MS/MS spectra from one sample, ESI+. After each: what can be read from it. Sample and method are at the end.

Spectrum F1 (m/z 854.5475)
184.0732: 100; 854.5428: 25; 377.2622: 23; 852.5347: 14;
818.5244: 13; 185.0735: 12; 86.0989: 11; 820.5219: 11 C46H77O10P+•;
169.9756: 10; 491.1035: 10; 53.9049: 9; 184.9826: 8;
205.0578: 8; 840.5729: 8; 182.0903: 8; 836.5370: 8;
100.0418: 8; 99.1194: 8; 840.3765: 8; 306.0908: 8;
574.1753: 8; 851.5170: 8; 149.0555: 7; 166.0642: 7 C12H8N+;
157.0648: 7 C11H9O+; 494.1655: 7; 658.3939: 7; 314.2725: 7;
498.3229: 7 C30H44NO5+; 502.3655: 7 C27H53NO5P+; 837.5204: 7; 133.0869: 7;
321.1783: 7; 355.1643: 7; 655.5152: 7 C38H71O8+; 711.4752: 7 C43H68O6P+
Tentative composition C46H81NO11P+. A better scan would help confirm this. RT = 490 s

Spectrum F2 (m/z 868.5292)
184.0737: 100; 868.5365: 35 C46H79NO12P+ (precursor); 86.0943: 22; 331.2235: 20;
107.0889: 15; 223.2408: 15 C16H31+; 632.4022: 13; 669.4059: 13;
337.2198: 12; 866.5131: 12; 809.5743: 12; 173.8093: 11;
366.2294: 11 C20H32NO5+; 130.0702: 11; 378.0864: 11; 810.4739: 11;
310.3117: 11 C20H40NO+; 503.2569: 11 C28H40O6P+; 105.0702: 11 C8H9+; 277.1600: 11 C20H21O+;
494.3112: 11 C27H44NO7+; 199.1039: 10; 731.2880: 10; 665.4395: 10 C34H66O10P+;
707.4668: 10 C40H68O8P+; 808.4887: 10 C44H73O11P+•; 339.2891: 10 C21H39O3+; 633.1323: 10;
183.8973: 10; 342.3093: 10; 808.4435: 10; 149.1647: 10;
341.2972: 10; 567.2891: 10; 673.4132: 10; 824.5181: 10
Tentative composition C46H79NO12P+. A better scan would help confirm this. RT = 494 s.
Ranked candidates for C46H78NO12P [M+H]+: CCC=CCC=CCC=CCC=CCCCCC(=O)OC(COC(=O)CCCC=CCC1C(O)CC(O)OC1C=CC(O)CCCCC)COP(=O)([O-])OCC[N+](C)(C)C (0.10); CCC=CCC=CCC=CCC=CCCCCC(=O)OCC(COP(=O)([O-])OCC[N+](C)(C)C)OC(=O)CCCC=CCC1C(O)CC(O)OC1C=CC(O)CCCCC (0.09); CCCCCC(O)C=CC=CC=CC=CC(O)C(O)CCCC(=O)OC(COC(=O)CCCCCCCCc1oc(CCC)c(C)c1C)COP(=O)([O-])OCC[N+](C)(C)C (0.04); not listed (0.77)

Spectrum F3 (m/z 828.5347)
184.0722: 100; 828.5310: 20; 826.5245: 15; 812.5338: 15;
281.1920: 12; 279.2653: 11; 331.2252: 9 C21H31O3+; 217.1261: 9;
462.2920: 8; 115.0827: 8; 125.0013: 8; 131.0741: 8;
104.1105: 7; 337.1648: 7 C18H25O6+; 479.3200: 7; 235.1450: 7 C11H24O3P+;
711.4851: 7; 520.2000: 7; 690.5017: 7; 673.4778: 7 C37H70O8P+;
589.3398: 7; 641.4370: 7 C32H66O10P+; 317.0800: 6; 546.3920: 6 C29H57NO6P+;
647.3915: 6 C33H60O10P+; 669.4517: 6 C37H66O8P+; 274.2914: 6; 640.3701: 6;
644.9105: 6; 670.4602: 6; 45.0086: 6; 550.4327: 6 C29H60NO8+;
826.6251: 6; 107.0477: 6; 165.0920: 6; 335.2294: 6
Tentative composition C44H79NO11P+. RT = 495 s.
Ranked candidates for C44H78NO11P [M+H]+: CCCCCC=CCC1C(=CC2OC2CCCC(=O)OC(COC(=O)CCCCCCCCCCCCCCC)COP(=O)([O-])OCC[N+](C)(C)C)C(=O)CC1O (0.30); not listed (0.70)

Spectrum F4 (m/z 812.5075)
184.0729: 100; 627.5285: 19 C39H72NaO4+; 671.4874: 14; 653.4933: 13;
629.5460: 12 C39H74NaO4+; 637.4855: 11; 669.4603: 10; 396.3206: 10;
388.8607: 10; 794.5070: 10; 185.0761: 9; 414.0294: 8;
313.2649: 8; 553.5147: 8; 752.5167: 8; 104.1044: 8;
187.1135: 8; 275.1973: 8 C16H28NaO2+; 195.1183: 8; 342.1213: 8;
377.2476: 8 C26H33O2+; 408.2655: 8; 411.1465: 8; 553.2201: 8;
796.5916: 8; 147.1104: 7; 320.1526: 7; 432.2494: 7;
793.4050: 7; 199.1177: 7; 413.2128: 7; 593.4195: 7;
762.6113: 7; 627.4422: 7; 314.3248: 7; 795.4780: 7 C41H73NaO11P+ (NH3 lost)
Tentative composition C41H76NNaO11P+. Another ion of the same compound would help confirm this. RT = 501 s

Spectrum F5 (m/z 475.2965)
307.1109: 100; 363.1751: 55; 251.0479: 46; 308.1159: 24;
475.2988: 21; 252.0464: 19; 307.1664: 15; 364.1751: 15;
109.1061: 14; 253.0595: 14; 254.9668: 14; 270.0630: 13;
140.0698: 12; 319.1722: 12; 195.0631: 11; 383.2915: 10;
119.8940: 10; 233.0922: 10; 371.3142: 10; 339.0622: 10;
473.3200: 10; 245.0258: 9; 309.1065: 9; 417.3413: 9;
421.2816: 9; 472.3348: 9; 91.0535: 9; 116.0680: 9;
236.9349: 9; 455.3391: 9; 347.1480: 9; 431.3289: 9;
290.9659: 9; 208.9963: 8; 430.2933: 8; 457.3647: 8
Tentative composition C28H44O4P+. RT = 521 s

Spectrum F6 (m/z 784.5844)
184.0737: 100; 146.9805: 12; 782.5581: 11; 403.2854: 9 C25H39O4+;
315.1935: 8; 784.5933: 7 C44H83NO8P+ (precursor); 393.2347: 5; 501.2622: 5 C25H42O8P+;
313.2660: 5; 364.1713: 5; 780.5358: 5; 205.1209: 5;
617.4709: 5; 147.1205: 5; 487.4242: 5; 577.5272: 5;
143.0977: 5; 90.9911: 5; 342.2990: 5 C20H40NO3+; 782.4377: 5;
233.1290: 5 C11H22O3P+; 407.2394: 5; 739.3644: 5; 743.4240: 5;
291.2039: 5; 125.0016: 5; 185.0795: 5; 314.2766: 5;
335.2158: 5; 645.4740: 4; 437.3327: 4; 505.2444: 4;
522.3528: 4 C26H53NO7P+; 338.2727: 4; 413.2143: 4; 676.9529: 4
Probably PC 36:3, C44H82NO8P, as [M+H]+. RT = 524 s

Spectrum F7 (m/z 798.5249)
184.0727: 100; 780.5080: 18; 778.5015: 13; 391.3356: 12;
111.9653: 12; 290.9427: 12; 796.5521: 11; 185.0772: 11;
156.0752: 10; 194.9996: 10; 794.5280: 10; 794.6233: 10;
111.0815: 10; 371.2230: 10 C23H31O4+; 153.1191: 10; 784.5354: 10;
794.4328: 10; 142.1149: 9; 742.4649: 9 C39H69NO10P+ (C4H8 lost); 778.4227: 9;
265.0316: 9 C5H14O10P+; 483.2857: 9 C26H44O6P+; 631.1196: 9; 557.0017: 9;
686.2843: 9; 796.5059: 9; 87.0414: 8; 642.3605: 8;
738.4675: 8 C40H69NO9P+ (C3H8O lost); 209.0887: 8; 446.3380: 8 C24H49NO4P+; 672.9144: 8;
762.5865: 8; 470.3937: 8; 673.4044: 8 C35H62O10P+; 701.4431: 8
Tentative composition C43H77NO10P+. Class: Glycerophospholipids. RT = 525 s

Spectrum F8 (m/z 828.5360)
184.0728: 100; 185.0768: 21; 828.5336: 20 C44H79NO11P+ (precursor); 155.0063: 7;
158.1379: 7; 794.5430: 6; 366.9525: 6; 123.1017: 6;
496.3437: 6; 740.5253: 6 C41H75NO8P+ (C3H4O3 lost); 105.0783: 5; 86.0980: 5;
826.4463: 5; 197.0822: 5; 273.0929: 5; 92.1016: 5;
98.9828: 5; 109.0625: 5; 341.3031: 5 C21H41O3+; 166.0283: 5;
367.3068: 5; 401.2832: 5; 271.2056: 5 C19H27O+; 812.6144: 5;
305.1142: 5 C13H22O6P+; 109.0978: 5; 143.9738: 5; 746.9114: 5;
588.2817: 4; 333.2344: 4; 425.3167: 4 C25H46O3P+; 338.1074: 4;
340.1574: 4; 497.2812: 4; 108.0827: 4; 271.1696: 4 C18H23O2+
Ion C44H79NO11P+, likely [M+H]+ of C44H78NO11P; structure open. Class: Glycerophospholipids. RT = 527 s.
Ranked candidates for C44H78NO11P [M+H]+: CCCCCC=CCC1C(=CC2OC2CCCC(=O)OC(COC(=O)CCCCCCCCCCCCCCC)COP(=O)([O-])OCC[N+](C)(C)C)C(=O)CC1O (0.38); CCC=CCC(O)C=CC1C2CC(OO2)C1CC=CCCCC(=O)OC(COC(=O)CCCCCCCCCCCCCCC)COP(=O)([O-])OCC[N+](C)(C)C (0.04); not listed (0.58)

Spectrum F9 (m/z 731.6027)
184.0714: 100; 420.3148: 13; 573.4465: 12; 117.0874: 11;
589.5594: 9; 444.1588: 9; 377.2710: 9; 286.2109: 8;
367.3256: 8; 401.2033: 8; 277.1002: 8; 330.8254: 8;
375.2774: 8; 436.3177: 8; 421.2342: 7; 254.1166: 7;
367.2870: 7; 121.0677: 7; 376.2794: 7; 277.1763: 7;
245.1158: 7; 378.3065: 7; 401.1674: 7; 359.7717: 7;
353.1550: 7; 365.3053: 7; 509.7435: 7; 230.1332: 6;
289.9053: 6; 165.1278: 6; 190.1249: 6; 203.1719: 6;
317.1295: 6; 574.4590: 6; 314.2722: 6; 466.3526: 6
Tentative composition C41H84N2O6P+. RT = 531 s

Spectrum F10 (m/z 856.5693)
184.0725: 100; 856.5623: 14 C46H83NO11P+ (precursor); 854.5540: 10; 673.4995: 10;
854.6008: 10; 185.0779: 9; 657.4982: 6 C41H70O4P+; 718.4323: 6 C36H65NO11P+;
852.5397: 6; 439.3416: 6 C26H47O5+; 538.5812: 6; 673.6295: 5;
367.2647: 5 C25H35O2+; 385.2435: 5; 674.5063: 5; 185.1203: 5;
98.9867: 5; 704.3714: 5; 403.1887: 5; 525.1082: 5;
435.1695: 5 C26H28O4P+; 485.0295: 5; 659.5364: 5; 789.4741: 5;
606.3952: 5; 173.1206: 5; 451.2799: 5 C22H44O7P+; 620.4018: 5;
504.3339: 5 C29H46NO6+; 157.1170: 5; 420.3515: 5; 466.9883: 5;
670.4658: 5 C33H69NO10P+; 305.9862: 5; 407.2422: 5 C23H35O6+; 853.5577: 5
Ion C46H83NO11P+, likely [M+H]+ of C46H82NO11P; structure open. RT = 534 s

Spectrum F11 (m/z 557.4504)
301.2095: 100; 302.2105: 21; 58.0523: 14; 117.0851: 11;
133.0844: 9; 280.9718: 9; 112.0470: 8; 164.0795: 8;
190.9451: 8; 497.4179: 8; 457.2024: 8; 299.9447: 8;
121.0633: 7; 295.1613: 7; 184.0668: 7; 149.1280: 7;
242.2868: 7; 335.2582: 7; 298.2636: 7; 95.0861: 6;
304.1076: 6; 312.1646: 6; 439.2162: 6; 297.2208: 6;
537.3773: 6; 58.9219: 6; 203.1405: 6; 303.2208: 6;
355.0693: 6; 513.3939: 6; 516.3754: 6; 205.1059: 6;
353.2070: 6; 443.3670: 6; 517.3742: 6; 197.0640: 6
Low-mass fragments fit 149.1280 C6H17N2O2+, 95.0861 C7H11+. No confident formula. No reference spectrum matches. RT = 543 s

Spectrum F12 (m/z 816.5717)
184.0728: 100; 816.5693: 13; 185.0810: 11 C9H13O4+; 341.3009: 10;
630.4797: 9; 814.5660: 9; 629.4745: 8 C32H70O9P+; 812.5917: 5;
814.6273: 5; 753.4648: 4; 798.5787: 4
Probably PC 36:3;O2, C44H82NO10P, as [M+H]+. RT = 552 s

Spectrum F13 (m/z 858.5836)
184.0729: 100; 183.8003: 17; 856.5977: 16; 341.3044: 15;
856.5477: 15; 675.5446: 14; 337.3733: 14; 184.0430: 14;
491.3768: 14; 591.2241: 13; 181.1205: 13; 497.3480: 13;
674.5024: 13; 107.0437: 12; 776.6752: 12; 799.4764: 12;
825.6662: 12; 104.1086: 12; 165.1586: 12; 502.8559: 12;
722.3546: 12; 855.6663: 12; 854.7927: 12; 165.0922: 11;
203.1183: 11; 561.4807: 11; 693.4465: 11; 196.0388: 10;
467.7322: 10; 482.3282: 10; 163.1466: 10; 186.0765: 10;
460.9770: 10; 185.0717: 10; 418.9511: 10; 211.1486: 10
Tentative composition C46H85NO11P+. RT = 562 s

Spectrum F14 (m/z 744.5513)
184.0733: 100; 603.5428: 36; 605.5446: 21; 604.5446: 21 C35H75NO4P+;
359.2227: 13 C22H31O4+; 175.1300: 11; 185.0889: 11; 185.0711: 11;
179.0530: 11; 164.0135: 10; 425.8143: 10; 328.3319: 10;
104.1065: 10 C5H14NO+; 407.1220: 10; 133.0941: 10; 330.8256: 9;
566.2289: 9; 236.8400: 9; 276.2010: 9; 433.3582: 9;
186.9071: 9; 182.0285: 9; 308.2995: 9; 589.1229: 9;
137.1327: 8 C10H17+; 332.6504: 8; 350.9620: 8; 111.0771: 8;
341.3038: 8 C21H41O3+; 138.0490: 8; 563.8709: 8; 598.3307: 8;
741.5966: 8; 261.1103: 8 C8H22O7P+; 381.3013: 8 C23H41O4+; 537.5024: 8 C38H65O+
Tentative composition C41H79NO8P+. Class: Glycerophospholipids. RT = 568 s

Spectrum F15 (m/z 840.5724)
184.0730: 100; 840.5624: 32; 465.3574: 22 C28H49O5+; 185.0727: 19;
838.5404: 17; 366.1607: 17; 444.0375: 14; 433.0933: 13;
713.3104: 13; 305.9792: 12; 437.2068: 12 C23H34O6P+; 453.2881: 12 C28H39NO4+•;
107.0827: 12; 339.2084: 12 C19H32O3P+; 352.9684: 12; 657.5095: 12;
538.0370: 12; 616.4125: 12 C33H61O8P+•; 652.5546: 12; 657.5751: 12;
838.2968: 12; 838.6998: 12; 654.5378: 11; 702.4893: 11 C45H66O6+•;
744.4683: 11 C43H69O8P+•; 421.2160: 11; 496.3682: 11 C29H53O4P+•; 157.1046: 11;
459.0750: 11; 653.4688: 11; 673.3665: 11; 733.4448: 11;
158.1228: 10; 778.4548: 10; 399.3024: 10; 404.0234: 10
Tentative composition C46H83NO10P+. RT = 570 s

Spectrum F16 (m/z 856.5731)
184.0737: 100; 305.9796: 18; 856.5716: 16 C46H83NO11P+ (precursor); 654.8336: 14;
421.2287: 12; 146.9901: 11; 185.0785: 11; 692.5344: 11;
697.4675: 11; 166.1591: 10 C11H20N+; 244.0343: 10; 145.0947: 10;
311.3018: 10; 183.9783: 10; 794.5996: 10; 186.1118: 10 C9H16NO3+;
650.8718: 10; 183.0169: 10; 750.0172: 10; 296.0369: 9 C5H15NO11P+;
693.4571: 9; 840.5784: 9; 266.1326: 9; 793.9385: 9;
601.3011: 9; 489.2289: 9; 271.1697: 8 C18H23O2+; 377.2561: 8;
581.3762: 8; 675.4528: 8; 203.1041: 8; 538.2221: 8;
703.4704: 8; 854.5758: 8; 445.1403: 8 C23H26O7P+; 671.4960: 8
Tentatively the lipid PC 38:5;O3 (C46H82NO11P, [M+H]+). A better scan would help confirm this. RT = 578 s

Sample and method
Organism: Mus musculus
MS platform: maXis
Preparation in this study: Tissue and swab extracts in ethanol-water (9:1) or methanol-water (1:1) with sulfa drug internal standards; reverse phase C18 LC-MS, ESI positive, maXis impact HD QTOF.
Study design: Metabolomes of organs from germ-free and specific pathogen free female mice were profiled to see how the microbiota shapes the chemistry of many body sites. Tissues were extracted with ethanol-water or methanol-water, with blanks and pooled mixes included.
Health: healthy
Genotype: specific pathogen free
Extract: ethanol-water (9:1)
Sex: female
Method: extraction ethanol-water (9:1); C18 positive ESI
Data set: 3D Germ Free and Specific Pathogen Free Mice
Tags: mouse
